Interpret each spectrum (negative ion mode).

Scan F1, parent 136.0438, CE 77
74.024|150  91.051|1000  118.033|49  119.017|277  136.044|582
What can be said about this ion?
Ion formula probably C4H10NO2S-. It comes off at 11.7 min.

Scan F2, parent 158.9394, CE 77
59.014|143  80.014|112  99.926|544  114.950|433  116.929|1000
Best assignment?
Likely inorganic or metal-containing ion. Estimated probability 0.80. It comes off at 11.7 min.

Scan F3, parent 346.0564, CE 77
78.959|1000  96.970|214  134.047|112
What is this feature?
Likely adenosine 5'-monophosphate, Nc1ncnc2c1ncn2C1OC(COP(=O)(O)O)C(O)C1O (C10H14N5O7P, [M-H]-). Estimated probability 0.86. It comes off at 11.6 min.
Fragment ions: 134.047 C5H4N5- deprotonated adenine; 96.970 H2O4P- dihydrogen phosphate; 78.959 O3P- metaphosphate
Possible structures for C10H14N5O7P [M-H]- (probability): adenosine 5'-monophosphate, Nc1ncnc2c1ncn2C1OC(COP(=O)(O)O)C(O)C1O (86%); not listed (14%)

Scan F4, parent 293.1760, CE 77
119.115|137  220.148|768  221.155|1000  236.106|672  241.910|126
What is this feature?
Tentative formulas, best first: C17H25O4- (79% of fragment height). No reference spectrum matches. It comes off at 11.6 min.

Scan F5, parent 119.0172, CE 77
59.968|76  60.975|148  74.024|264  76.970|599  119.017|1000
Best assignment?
Ion formula probably C4H7O2S-. Class: Sulfonyls. Estimated probability 0.51. It comes off at 11.6 min.
Fragment ions: 119.017 precursor; 76.970 CHO2S- (loss of C3H6); 60.975 CHOS- (loss of C3H6O)

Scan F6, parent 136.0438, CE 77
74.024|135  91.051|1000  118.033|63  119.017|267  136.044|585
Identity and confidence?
Ion formula probably C4H10NO2S-. Much of the strong signal is not assigned to this ion. It comes off at 11.6 min.

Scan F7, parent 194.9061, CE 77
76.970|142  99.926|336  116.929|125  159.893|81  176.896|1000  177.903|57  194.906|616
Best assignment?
Likely inorganic or metal-containing ion. Estimated probability 0.80. It comes off at 11.7 min.

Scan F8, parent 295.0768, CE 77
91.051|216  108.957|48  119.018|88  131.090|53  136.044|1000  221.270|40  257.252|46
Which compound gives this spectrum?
Tentative formulas, best first: C13H15N2O4S- (58% of fragment height). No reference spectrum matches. It comes off at 11.7 min.

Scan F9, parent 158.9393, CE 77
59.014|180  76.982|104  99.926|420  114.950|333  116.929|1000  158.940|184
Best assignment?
Likely inorganic or metal-containing ion. Estimated probability 0.80. It comes off at 11.7 min.

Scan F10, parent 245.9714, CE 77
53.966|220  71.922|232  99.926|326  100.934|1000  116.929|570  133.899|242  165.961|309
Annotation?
Likely inorganic or metal-containing ion. Estimated probability 0.80. It comes off at 11.6 min.

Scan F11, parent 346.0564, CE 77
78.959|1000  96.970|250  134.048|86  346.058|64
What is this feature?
Likely adenosine 5'-monophosphate, Nc1ncnc2c1ncn2C1OC(COP(=O)(O)O)C(O)C1O (C10H14N5O7P, [M-H]-). Class: Purine nucleotides. Estimated probability 0.86. It comes off at 11.7 min.
Fragment ions: 346.058 precursor; 134.048 C5H4N5- deprotonated adenine; 96.970 H2O4P- dihydrogen phosphate; 78.959 O3P- metaphosphate
Possible structures for C10H14N5O7P [M-H]- (probability): adenosine 5'-monophosphate, Nc1ncnc2c1ncn2C1OC(COP(=O)(O)O)C(O)C1O (86%); not listed (14%)

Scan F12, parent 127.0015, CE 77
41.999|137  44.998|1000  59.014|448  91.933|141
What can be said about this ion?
Likely salt cluster ion: C3H4O4Na-. Estimated probability 0.97. It comes off at 11.7 min.

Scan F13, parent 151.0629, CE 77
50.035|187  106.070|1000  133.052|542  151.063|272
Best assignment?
Ion formula probably C6H7N4O-. A better scan would help confirm this. Much of the strong signal is not assigned to this ion. It comes off at 11.7 min.

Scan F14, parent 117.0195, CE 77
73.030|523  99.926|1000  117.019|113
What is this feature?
Ion formula C4H5O4-; adduct and structure open. The spectrum may be mixed. It comes off at 11.7 min.

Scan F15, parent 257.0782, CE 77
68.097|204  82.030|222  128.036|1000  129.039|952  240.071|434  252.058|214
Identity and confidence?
Ion formula C10H13N2O6-; adduct and structure open. It comes off at 11.7 min.

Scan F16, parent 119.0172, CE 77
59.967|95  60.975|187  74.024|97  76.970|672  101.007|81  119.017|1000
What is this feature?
Ion formula probably C4H7O2S-. Class: Sulfonyls. Estimated probability 0.51. It comes off at 11.7 min.
Fragment ions: 119.017 precursor; 101.007 C4H5OS- (loss of H2O); 76.970 CHO2S- (loss of C3H6); 60.975 CHOS- (loss of C3H6O)

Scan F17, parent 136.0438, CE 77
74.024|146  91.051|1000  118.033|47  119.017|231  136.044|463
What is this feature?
Ion formula probably C4H10NO2S-. Much of the strong signal is not assigned to this ion. It comes off at 11.7 min.

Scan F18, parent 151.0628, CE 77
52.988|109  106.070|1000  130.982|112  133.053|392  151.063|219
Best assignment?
Ion formula probably C6H7N4O-. A better scan would help confirm this. Much of the strong signal is not assigned to this ion. It comes off at 11.7 min.

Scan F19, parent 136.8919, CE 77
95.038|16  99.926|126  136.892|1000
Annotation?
Likely inorganic or metal-containing ion. A better scan would help confirm this. Estimated probability 0.78. It comes off at 11.7 min.

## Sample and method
Source: Escherichia coli
MS platform: Thermo Orbitrap Exploris 240
This injection: time: 0 h; strain: clinical isolate; dose: 4x MIC; material: bacterial cell pellet
Title: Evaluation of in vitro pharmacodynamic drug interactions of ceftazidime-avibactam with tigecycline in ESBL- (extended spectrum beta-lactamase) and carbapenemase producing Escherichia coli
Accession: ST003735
